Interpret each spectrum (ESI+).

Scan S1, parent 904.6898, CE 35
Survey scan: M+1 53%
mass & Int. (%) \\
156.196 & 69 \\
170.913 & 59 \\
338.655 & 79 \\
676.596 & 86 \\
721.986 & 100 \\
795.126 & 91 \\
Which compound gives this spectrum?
Best ion formula, uncertain: C46H98NO15+. This scan alone may not settle the call. Some main peaks are unassigned, so the spectrum may be mixed. Eluted at 3.6 min.

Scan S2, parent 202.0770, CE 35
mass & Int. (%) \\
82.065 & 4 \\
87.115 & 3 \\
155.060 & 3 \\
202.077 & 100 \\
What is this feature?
Likely inorganic or metal-containing ion. This scan alone may not settle the call. Eluted at 3.4 min.

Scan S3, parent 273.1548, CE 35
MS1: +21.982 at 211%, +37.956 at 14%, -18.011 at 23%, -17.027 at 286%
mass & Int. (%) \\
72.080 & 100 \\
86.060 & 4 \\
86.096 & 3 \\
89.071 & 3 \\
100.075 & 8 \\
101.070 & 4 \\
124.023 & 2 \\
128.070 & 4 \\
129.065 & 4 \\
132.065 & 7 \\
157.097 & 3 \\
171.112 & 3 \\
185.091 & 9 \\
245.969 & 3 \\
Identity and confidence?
Ion C11H21N4O4+, likely [M+H]+ of C11H20N4O4; structure open. Eluted at 3.6 min.
Peak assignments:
  72.080 C4H10N+
  86.060 C4H8NO+
  100.075 C5H10NO+
  128.070 C6H10NO2+
  132.065 C5H10NO3+
  185.091 C8H13N2O3+ (C3H8N2O lost)
Chance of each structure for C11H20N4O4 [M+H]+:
  CC(NC(=O)C(NC=O)C(C)C)C(=O)NCC(N)=O (in silico) (0.13)
  none of these (0.87)

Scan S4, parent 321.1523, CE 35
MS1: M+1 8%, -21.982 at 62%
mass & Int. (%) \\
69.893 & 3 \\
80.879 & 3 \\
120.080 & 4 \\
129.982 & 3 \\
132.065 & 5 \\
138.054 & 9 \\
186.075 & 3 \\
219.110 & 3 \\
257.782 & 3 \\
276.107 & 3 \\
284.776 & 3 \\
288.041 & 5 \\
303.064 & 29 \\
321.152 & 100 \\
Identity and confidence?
Composition C13H22N4NaO4+; not identified further. Another ion of the same compound would help confirm this. Eluted at 3.3 min.

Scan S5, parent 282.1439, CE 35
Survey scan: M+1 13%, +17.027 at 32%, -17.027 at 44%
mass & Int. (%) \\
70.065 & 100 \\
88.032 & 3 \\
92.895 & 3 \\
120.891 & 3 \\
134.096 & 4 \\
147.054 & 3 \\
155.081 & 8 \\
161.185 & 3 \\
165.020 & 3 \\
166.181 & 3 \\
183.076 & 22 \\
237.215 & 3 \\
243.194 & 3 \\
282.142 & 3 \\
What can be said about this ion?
Best ion formula, uncertain: C13H20N3O4+. Eluted at 3.5 min.
Peak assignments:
  70.065 C4H8N+
  134.096 C9H12N+
  155.081 C7H11N2O2+
  183.076 C8H11N2O3+ (C5H9NO lost)
  282.142 precursor

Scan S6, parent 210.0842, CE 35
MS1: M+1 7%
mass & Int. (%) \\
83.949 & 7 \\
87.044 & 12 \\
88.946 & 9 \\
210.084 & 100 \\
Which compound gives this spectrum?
Best ion formula, uncertain: C7H13N3NaO3+. Another ion of the same compound would help confirm this. Eluted at 3.5 min.

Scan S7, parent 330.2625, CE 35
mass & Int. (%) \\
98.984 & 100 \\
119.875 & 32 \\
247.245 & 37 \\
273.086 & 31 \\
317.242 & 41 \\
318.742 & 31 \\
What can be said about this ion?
Best ion formula, uncertain: C18H36NO4+. Some main peaks are unassigned, so the spectrum may be mixed. Eluted at 3.4 min.

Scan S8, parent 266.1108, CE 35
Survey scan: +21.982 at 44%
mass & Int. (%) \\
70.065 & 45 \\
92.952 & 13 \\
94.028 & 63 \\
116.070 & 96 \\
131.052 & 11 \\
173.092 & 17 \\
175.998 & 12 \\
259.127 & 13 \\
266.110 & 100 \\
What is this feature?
No annotation. Eluted at 3.5 min.

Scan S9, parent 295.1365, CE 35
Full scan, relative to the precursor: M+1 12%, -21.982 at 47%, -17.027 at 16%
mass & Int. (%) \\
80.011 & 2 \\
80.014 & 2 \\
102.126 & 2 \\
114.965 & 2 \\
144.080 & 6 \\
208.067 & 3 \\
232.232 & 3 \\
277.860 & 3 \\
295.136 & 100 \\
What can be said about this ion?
Composition C11H20N4NaO4+; not identified further. Another ion of the same compound would help confirm this. Eluted at 3.5 min.

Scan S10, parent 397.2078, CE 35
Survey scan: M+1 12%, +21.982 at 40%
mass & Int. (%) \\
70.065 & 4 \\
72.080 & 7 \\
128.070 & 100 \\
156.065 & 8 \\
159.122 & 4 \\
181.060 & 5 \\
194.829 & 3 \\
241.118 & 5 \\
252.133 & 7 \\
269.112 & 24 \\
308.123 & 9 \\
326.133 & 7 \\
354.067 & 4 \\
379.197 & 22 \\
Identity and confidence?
Best ion formula, uncertain: C18H29N4O6+. Eluted at 3.4 min.
Peak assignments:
  72.080 C4H10N+
  128.070 C6H10NO2+
  156.065 C7H10NO3+
  181.060 C8H9N2O3+
  241.118 C11H17N2O4+
  252.133 C12H18N3O3+
  269.112 C12H17N2O5+
  308.123 C14H18N3O5+ (C4H11NO lost)
  326.133 C14H20N3O6+ (C4H9N lost)

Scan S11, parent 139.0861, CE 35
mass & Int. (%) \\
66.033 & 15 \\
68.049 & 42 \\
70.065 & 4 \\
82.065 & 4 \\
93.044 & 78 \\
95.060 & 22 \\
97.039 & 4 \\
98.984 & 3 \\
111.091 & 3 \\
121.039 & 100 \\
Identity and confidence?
Ion C7H11N2O+, likely [M+H]+ of C7H10N2O; structure open. The spectrum may be mixed. Eluted at 3.4 min.
Peak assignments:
  66.033 C4H4N+ (C3H7NO lost)
  68.049 C4H6N+ (C3H5NO lost)
  93.044 C5H5N2+ (C2H6O lost)
  95.060 C5H7N2+ (C2H4O lost)

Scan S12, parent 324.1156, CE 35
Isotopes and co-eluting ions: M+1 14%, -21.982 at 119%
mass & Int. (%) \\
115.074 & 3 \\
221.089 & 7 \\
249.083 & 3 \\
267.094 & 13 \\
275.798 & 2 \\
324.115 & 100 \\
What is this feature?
Ion C12H19N3NaO6+, likely [M+Na]+ of C12H19N3O6; structure open. Eluted at 3.5 min.
Peak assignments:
  115.074 C6H11O2+
  221.089 C9H14N2NaO3+
  249.083 C10H14N2NaO4+ (C2H5NO2 lost)
  267.094 C10H16N2NaO5+ (C2H3NO lost)
  324.115 precursor

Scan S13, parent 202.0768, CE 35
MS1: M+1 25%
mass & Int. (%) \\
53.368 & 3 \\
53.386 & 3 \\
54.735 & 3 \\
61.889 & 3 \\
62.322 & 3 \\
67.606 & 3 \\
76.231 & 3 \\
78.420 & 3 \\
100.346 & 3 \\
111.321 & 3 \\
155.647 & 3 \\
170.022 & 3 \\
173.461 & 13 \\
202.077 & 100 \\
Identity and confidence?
Likely inorganic or metal-containing ion. This scan alone may not settle the call. Eluted at 3.6 min.

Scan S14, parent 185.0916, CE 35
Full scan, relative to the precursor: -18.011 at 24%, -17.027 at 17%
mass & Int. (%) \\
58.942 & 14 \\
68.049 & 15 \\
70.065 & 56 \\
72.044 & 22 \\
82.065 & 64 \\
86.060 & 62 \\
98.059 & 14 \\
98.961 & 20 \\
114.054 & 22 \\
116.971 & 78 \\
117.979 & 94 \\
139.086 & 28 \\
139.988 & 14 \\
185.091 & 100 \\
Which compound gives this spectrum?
Best ion formula, uncertain: C8H13N2O3+. Eluted at 3.4 min.
Peak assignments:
  68.049 C4H6N+
  70.065 C4H8N+
  72.044 C3H6NO+
  82.065 C5H8N+
  86.060 C4H8NO+ (C4H5NO2 lost)
  98.059 C5H8NO+ (C3H5NO2 lost)
  114.054 C5H8NO2+ (C3H5NO lost)
  139.086 C7H11N2O+ (CH2O2 lost)
  185.091 precursor
Chance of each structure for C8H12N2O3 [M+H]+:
  1-(2-cyanoethyl)-1-oxidopyrrolidin-1-ium-2-carboxylic acid, N#CCC[N+]1([O-])CCCC1C(=O)O (0.08)
  CN1CC(=O)N2CC(O)CC2C1=O (0.06)
  none of these (0.86)

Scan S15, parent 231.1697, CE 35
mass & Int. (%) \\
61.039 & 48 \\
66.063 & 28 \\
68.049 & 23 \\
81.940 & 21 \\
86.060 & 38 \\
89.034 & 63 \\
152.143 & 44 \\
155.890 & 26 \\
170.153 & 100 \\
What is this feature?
Composition C11H23N2O3+; not identified further. This scan alone may not settle the call. The spectrum may be mixed. Eluted at 3.4 min.
Peak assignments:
  68.049 C4H6N+
  86.060 C4H8NO+
  89.034 C2H5N2O2+
  152.143 C10H18N+ (CH5NO3 lost)
  170.153 C10H20NO+ (CH3NO2 lost)

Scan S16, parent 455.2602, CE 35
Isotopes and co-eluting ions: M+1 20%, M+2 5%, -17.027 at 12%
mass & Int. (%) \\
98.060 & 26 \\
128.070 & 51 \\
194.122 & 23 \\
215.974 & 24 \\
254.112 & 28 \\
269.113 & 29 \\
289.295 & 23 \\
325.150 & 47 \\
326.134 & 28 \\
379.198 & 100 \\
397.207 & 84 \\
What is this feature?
Best ion formula, uncertain: C20H35N6O6+. Another ion of the same compound would help confirm this. Eluted at 3.4 min.

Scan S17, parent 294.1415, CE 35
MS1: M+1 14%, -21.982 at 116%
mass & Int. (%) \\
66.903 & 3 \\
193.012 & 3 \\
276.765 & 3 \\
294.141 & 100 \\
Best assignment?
Composition C12H21N3NaO4+; not identified further. Another ion of the same compound would help confirm this. Eluted at 3.4 min.

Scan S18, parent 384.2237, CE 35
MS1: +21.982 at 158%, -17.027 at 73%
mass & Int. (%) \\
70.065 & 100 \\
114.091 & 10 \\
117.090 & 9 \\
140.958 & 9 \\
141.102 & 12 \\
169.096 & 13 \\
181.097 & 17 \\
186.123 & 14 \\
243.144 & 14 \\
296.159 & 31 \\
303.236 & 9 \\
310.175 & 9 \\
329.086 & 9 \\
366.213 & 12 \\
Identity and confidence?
Best ion formula, uncertain: C17H30N5O5+. Eluted at 3.4 min.
Peak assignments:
  70.065 C4H8N+
  114.091 C6H12NO+
  117.090 C6H13O2+
  141.102 C7H13N2O+
  169.096 C8H13N2O2+
  181.097 C9H13N2O2+
  186.123 C8H16N3O2+
  243.144 C10H19N4O3+
  296.159 C14H22N3O4+ (C3H8N2O lost)
  310.175 C15H24N3O4+ (C2H6N2O lost)

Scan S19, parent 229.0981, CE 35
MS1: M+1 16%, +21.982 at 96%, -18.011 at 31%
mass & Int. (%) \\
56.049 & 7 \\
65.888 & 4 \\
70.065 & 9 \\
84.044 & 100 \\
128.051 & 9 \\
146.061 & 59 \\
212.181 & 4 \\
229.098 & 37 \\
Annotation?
Unassigned. Eluted at 3.5 min.

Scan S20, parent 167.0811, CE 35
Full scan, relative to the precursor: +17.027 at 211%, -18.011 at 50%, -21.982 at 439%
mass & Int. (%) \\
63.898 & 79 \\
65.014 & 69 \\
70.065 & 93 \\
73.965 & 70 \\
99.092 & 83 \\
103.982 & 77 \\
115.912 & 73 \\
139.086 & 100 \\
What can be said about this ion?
Best ion formula, uncertain: C8H11N2O2+. Eluted at 3.4 min.

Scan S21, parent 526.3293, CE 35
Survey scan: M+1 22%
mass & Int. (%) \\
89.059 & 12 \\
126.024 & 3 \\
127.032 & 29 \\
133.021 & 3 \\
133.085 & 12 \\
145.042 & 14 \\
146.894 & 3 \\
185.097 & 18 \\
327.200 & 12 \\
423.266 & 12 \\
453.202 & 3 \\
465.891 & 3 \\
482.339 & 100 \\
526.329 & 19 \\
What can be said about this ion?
Precursor loses CO2 to 482.339. Eluted at 3.5 min.

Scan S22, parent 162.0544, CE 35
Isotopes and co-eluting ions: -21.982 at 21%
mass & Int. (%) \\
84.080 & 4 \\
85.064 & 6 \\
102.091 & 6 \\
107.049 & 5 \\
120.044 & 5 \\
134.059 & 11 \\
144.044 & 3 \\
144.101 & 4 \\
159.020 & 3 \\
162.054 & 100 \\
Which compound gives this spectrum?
Ion C9H8NO2+, likely [M+H]+ of C9H7NO2; structure open. Eluted at 3.3 min.
Peak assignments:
  107.049 C7H7O+ (C2HNO lost)
  120.044 C7H6NO+ (C2H2O lost)
  134.059 C8H8NO+ (CO lost)
  144.044 C9H6NO+ (H2O lost)
  162.054 precursor

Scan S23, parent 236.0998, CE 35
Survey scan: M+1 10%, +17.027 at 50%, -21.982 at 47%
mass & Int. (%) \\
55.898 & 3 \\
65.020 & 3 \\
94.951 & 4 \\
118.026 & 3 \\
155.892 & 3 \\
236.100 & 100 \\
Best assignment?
Composition C9H15N3NaO3+; not identified further. Another ion of the same compound would help confirm this. Eluted at 3.3 min.

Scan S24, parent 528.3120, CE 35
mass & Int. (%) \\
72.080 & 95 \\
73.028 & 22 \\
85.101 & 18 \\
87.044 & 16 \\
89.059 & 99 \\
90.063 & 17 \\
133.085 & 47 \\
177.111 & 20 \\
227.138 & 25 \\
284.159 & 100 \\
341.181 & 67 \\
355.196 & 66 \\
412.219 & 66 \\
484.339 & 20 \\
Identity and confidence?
Not annotated. The spectrum may be mixed. Eluted at 3.5 min.

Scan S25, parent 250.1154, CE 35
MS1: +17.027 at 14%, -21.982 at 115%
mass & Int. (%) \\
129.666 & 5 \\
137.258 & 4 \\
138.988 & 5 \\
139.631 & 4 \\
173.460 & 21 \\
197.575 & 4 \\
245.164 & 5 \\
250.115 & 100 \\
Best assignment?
Composition C10H17N3NaO3+; not identified further. Another ion of the same compound would help confirm this. Eluted at 3.4 min.

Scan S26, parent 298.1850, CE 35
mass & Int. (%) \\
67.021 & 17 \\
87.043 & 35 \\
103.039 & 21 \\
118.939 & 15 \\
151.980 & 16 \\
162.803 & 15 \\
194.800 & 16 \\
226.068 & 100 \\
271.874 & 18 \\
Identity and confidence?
Composition C12H28NO7+; not identified further. This scan alone may not settle the call. The spectrum may be mixed. Eluted at 3.3 min.

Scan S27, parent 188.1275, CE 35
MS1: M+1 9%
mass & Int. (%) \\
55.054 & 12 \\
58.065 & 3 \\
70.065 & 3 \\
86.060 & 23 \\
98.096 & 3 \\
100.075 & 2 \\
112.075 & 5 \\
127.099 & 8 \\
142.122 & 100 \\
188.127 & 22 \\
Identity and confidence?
Likely 4-methyl-2-(2-oxopropylamino)pentanoic acid, CC(=O)CNC(CC(C)C)C(=O)O or a close isomer (C9H17NO3, [M+H]+). Eluted at 3.4 min.
Peak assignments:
  55.054 C4H7+
  86.060 C4H8NO+
  112.075 C6H10NO+ (C3H8O2 lost)
  142.122 C8H16NO+ (CH2O2 lost)
  188.127 precursor
Chance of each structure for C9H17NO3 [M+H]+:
  4-methyl-2-(2-oxopropylamino)pentanoic acid, CC(=O)CNC(CC(C)C)C(=O)O (0.73)
  CC(C)CC(NC(C)C=O)C(=O)O (0.06)
  none of these (0.21)

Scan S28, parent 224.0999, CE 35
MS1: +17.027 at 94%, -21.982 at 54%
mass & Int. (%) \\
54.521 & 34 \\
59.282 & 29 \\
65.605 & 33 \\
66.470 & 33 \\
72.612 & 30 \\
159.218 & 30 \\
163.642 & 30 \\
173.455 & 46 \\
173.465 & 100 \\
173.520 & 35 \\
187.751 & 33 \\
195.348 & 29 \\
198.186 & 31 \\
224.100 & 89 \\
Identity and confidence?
Composition C8H15N3NaO3+; not identified further. Another ion of the same compound would help confirm this. Some main peaks are unassigned, so the spectrum may be mixed. Eluted at 3.4 min.

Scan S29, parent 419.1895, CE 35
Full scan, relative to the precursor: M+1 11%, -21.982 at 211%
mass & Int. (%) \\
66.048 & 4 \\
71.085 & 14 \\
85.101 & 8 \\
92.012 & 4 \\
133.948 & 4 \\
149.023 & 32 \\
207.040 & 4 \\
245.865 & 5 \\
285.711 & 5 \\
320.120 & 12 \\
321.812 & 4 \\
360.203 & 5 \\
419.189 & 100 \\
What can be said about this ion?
Unassigned. Eluted at 3.4 min.

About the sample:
Sample origin: Homo sapiens
Acquired on: Obitrap ID-X Tribrid
Time: 790 days post-mortem
Method: HILIC, positive ESI, metabolomics
Decomposition stage: Skeletonised
Material: tibial bone
Clinical group: deceased body donor
Data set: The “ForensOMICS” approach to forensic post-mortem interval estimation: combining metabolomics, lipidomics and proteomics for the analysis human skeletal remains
